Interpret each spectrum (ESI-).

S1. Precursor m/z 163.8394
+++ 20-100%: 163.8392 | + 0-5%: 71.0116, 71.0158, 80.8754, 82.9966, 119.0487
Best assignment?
Reads as inorganic or metal-containing ion. This scan alone may not settle the call. Confidence 0.78. RT = 27.0 min Collision energy 21.5.

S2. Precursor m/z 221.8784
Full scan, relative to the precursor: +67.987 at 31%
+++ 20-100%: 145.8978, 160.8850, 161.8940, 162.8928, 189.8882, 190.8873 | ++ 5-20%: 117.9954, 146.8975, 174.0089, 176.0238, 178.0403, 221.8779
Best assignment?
Reads as inorganic or metal-containing ion. Confidence 0.80. RT = 27.0 min Collision energy 21.5.

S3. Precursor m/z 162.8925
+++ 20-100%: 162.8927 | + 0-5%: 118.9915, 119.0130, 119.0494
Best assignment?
Reads as inorganic or metal-containing ion. This scan alone may not settle the call. Confidence 0.78. The spectrum may be mixed. RT = 27.0 min Collision energy 21.5.

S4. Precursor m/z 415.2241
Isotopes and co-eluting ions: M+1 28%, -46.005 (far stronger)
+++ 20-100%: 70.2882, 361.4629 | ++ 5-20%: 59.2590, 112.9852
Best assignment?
Ion formula probably C23H31N2O5-. Another ion of the same compound would help confirm this. Some main peaks are unassigned, so the spectrum may be mixed. RT = 27.2 min Collision energy 21.5.

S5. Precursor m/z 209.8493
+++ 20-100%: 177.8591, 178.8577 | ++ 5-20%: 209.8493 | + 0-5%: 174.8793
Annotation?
Reads as inorganic or metal-containing ion. Confidence 0.80. RT = 27.4 min Collision energy 21.5.

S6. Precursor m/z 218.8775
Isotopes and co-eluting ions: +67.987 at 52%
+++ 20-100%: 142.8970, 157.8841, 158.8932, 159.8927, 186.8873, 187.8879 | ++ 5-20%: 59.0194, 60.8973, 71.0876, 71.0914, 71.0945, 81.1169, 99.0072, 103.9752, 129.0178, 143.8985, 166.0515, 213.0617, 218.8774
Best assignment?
Reads as inorganic or metal-containing ion. Confidence 0.80. RT = 27.4 min Collision energy 21.5.

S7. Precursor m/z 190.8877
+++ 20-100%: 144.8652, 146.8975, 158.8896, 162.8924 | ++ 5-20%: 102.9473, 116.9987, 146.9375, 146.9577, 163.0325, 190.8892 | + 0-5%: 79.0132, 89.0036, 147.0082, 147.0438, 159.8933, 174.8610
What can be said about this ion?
Reads as inorganic or metal-containing ion. Confidence 0.80. The spectrum may be mixed. RT = 27.4 min Collision energy 21.5.

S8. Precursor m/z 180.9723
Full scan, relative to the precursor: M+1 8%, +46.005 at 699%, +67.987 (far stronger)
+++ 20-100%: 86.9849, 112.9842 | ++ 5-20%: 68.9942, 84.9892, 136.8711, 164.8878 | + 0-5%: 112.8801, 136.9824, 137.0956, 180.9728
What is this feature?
Reads as inorganic or metal-containing ion. Confidence 0.80. RT = 27.4 min Collision energy 21.5.

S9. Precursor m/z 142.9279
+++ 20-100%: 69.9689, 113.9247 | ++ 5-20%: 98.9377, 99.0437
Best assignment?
Reads as inorganic or metal-containing ion. Confidence 0.80. The spectrum may be mixed. RT = 27.4 min Collision energy 21.5.

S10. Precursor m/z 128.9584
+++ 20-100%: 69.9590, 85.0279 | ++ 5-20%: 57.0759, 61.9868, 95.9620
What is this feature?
Reads as inorganic or metal-containing ion. Confidence 0.65. The spectrum may be mixed. RT = 27.5 min Collision energy 21.5.

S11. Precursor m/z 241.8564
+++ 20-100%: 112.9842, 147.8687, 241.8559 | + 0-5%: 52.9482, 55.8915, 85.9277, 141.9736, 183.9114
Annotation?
Reads as inorganic or metal-containing ion. Confidence 0.65. RT = 27.5 min Collision energy 21.5.

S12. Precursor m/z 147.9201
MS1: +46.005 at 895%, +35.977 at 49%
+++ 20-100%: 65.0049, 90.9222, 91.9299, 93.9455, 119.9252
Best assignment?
Reads as inorganic or metal-containing ion. Confidence 0.80. RT = 27.5 min Collision energy 21.5.

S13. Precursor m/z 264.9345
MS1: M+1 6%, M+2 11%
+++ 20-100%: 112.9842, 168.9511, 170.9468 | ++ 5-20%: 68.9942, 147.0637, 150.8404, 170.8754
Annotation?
Reads as inorganic or metal-containing ion. Confidence 0.80. RT = 27.5 min Collision energy 21.5.

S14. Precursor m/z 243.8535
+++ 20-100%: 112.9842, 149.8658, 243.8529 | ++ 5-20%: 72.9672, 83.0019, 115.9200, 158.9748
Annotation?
Reads as inorganic or metal-containing ion. Confidence 0.80. RT = 27.5 min Collision energy 21.5.

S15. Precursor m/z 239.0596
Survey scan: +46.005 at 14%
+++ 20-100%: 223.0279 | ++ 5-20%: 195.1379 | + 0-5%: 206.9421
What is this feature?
Tentative formulas, best first: C8H15O6S-, score 0.57; C11H12ClN2O2-, score 0.11. If right, neutral C8H16O6S, [M-H]-. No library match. RT = 27.6 min Collision energy 21.5.

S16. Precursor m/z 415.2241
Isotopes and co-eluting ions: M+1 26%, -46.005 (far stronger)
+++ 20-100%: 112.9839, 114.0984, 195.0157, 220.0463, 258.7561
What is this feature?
Ion formula probably C23H31N2O5-. Another ion of the same compound would help confirm this. Some main peaks are unassigned, so the spectrum may be mixed. RT = 27.6 min Collision energy 21.5.

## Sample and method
Organism or sample type: Solanum lycopersicum
MS platform: Thermo Q Exactive Plus Orbitrap
Study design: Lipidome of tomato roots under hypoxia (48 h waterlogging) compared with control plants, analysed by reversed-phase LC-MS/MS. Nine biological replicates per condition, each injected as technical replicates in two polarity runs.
Treatment: hypoxia (48 h waterlogging)
Material: roots
Extract: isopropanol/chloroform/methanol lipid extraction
Strain: Moneymaker
Method: C30 reversed phase, negative mode
Data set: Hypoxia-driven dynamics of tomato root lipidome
